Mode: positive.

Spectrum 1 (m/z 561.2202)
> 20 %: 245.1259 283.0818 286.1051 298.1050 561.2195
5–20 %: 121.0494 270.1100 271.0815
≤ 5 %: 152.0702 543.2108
Ranked ion formulas (unconfirmed): C29H34N2NaO8+, score 0.58. The first would be C29H34N2O8 as [M+Na]+. Under C29H34N2NaO8+: assigned ions: 543.2108 C29H32N2NaO7+, 298.1050 C15H17NNaO4+, 286.1051 C14H17NNaO4+, 283.0818 C13H15O7+, 271.0815 C12H15O7+, 270.1100 C14H17NNaO3+, 245.1259 C12H18N2NaO2+, 152.0702 C8H10NO2+, 121.0494 C4H9O4+. Elutes at 433 s.

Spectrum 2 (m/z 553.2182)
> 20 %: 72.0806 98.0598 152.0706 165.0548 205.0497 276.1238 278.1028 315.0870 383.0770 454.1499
Low-mass fragments fit 152.0706 C8H10NO2+, 98.0598 C5H8NO+, 72.0806 C4H10N+. Elutes at 437 s.

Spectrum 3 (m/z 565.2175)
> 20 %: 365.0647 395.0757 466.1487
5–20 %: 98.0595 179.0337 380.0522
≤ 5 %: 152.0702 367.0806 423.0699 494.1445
Ranked ion formulas (unconfirmed): C30H33N2O9+, score 0.24. Low-mass fragments fit 98.0595 C5H8NO+. Elutes at 433 s.

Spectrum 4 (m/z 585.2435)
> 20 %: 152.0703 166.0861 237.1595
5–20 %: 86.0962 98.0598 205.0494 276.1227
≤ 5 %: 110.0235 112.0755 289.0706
Ranked ion formulas (unconfirmed): C30H37N2O10+, score 0.25. Low-mass fragments fit 166.0861 C9H12NO2+, 152.0703 C8H10NO2+, 98.0598 C5H8NO+, 86.0962 C5H12N+. Elutes at 434 s.

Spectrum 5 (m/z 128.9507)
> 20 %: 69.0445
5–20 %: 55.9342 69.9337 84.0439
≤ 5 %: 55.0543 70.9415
Ion formula probably C2H3Cl2O2+. This spectrum alone may not be enough to confirm it. Some main peaks are unassigned, so the spectrum may be mixed. Elutes at 436 s.

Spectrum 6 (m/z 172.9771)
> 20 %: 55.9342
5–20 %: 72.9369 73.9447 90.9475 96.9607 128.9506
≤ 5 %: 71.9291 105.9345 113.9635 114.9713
Reads as inorganic or metal-containing ion. (p = 0.80). Elutes at 436 s.

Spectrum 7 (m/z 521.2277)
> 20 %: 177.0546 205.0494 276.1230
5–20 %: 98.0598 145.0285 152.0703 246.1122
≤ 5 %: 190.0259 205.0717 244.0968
Ion formula probably C29H33N2O7+. This ion alone may not settle the call. (p = 0.60). Elutes at 433 s.
Assigned peaks: 98.0598 C5H8NO+ | 145.0285 C9H5O2+ | 152.0703 C8H10NO2+ | 177.0546 C10H9O3+ | 205.0494 C11H9O4+ | 244.0968 C14H14NO3+ | 246.1122 C14H16NO3+ | 276.1230 C15H18NO4+

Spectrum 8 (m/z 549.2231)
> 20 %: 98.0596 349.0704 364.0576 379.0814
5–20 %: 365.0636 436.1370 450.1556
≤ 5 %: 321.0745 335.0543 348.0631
Ranked ion formulas (unconfirmed): C30H33N2O8+, score 0.35. Low-mass fragments fit 98.0596 C5H8NO+. Elutes at 437 s.

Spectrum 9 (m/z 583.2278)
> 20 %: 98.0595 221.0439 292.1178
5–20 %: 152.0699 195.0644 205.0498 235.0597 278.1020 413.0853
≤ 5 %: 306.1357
Ion formula probably C30H35N2O10+. (p = 0.59). Elutes at 434 s.
Assigned peaks: 98.0595 C5H8NO+ | 152.0699 C8H10NO2+ | 195.0644 C10H11O4+ | 205.0498 C11H9O4+ | 221.0439 C11H9O5+ | 235.0597 C12H11O5+ | 278.1020 C14H16NO5+ | 292.1178 C15H18NO5+ | 413.0853 C21H17O9+ loss of C9H18N2O

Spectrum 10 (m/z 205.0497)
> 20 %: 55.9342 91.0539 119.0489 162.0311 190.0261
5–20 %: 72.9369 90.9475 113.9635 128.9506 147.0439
Ion formula probably C11H9O4+. May be an in-source fragment. (p = 0.76). Elutes at 437 s.
Assigned peaks: 91.0539 C7H7+ loss of C4H2O4 | 119.0489 C8H7O+ loss of C3H2O3 | 147.0439 C9H7O2+ loss of C2H2O2 | 162.0311 C9H6O3+• | 190.0261 C10H6O4+•

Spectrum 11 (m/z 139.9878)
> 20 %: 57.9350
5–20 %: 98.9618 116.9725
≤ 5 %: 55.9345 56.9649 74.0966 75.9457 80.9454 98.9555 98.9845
Reads as inorganic or metal-containing ion. (p = 0.80). Elutes at 438 s.

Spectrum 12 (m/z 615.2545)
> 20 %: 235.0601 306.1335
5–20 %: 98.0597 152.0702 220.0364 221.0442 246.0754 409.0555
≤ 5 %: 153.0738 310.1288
Low-mass fragments fit 152.0702 C8H10NO2+, 98.0597 C5H8NO+. Elutes at 435 s.

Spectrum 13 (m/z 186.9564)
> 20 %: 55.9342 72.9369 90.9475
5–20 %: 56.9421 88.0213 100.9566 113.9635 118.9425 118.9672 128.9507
Reads as inorganic or metal-containing ion. (p = 0.80). Elutes at 437 s.

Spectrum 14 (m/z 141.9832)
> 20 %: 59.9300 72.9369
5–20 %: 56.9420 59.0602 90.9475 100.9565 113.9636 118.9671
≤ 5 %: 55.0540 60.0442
Reads as inorganic or metal-containing ion. (p = 0.80). Elutes at 438 s.

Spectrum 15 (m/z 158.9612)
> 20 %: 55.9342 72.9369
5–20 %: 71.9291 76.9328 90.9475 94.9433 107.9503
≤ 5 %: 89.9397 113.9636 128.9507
Reads as inorganic or metal-containing ion. (p = 0.80). Elutes at 437 s.

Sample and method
Source: Piper
Acquired on: Orbitrap ID-X
Preparation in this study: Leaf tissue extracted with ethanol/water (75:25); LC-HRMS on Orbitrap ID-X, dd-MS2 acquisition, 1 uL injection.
Sample: extract: ethanol/water 75:25; method: LC-HRMS Orbitrap ID-X, dd-MS2, 1 uL injection; material: leaf
Dataset: Piper Plants LC-HRMS Screening
Keywords: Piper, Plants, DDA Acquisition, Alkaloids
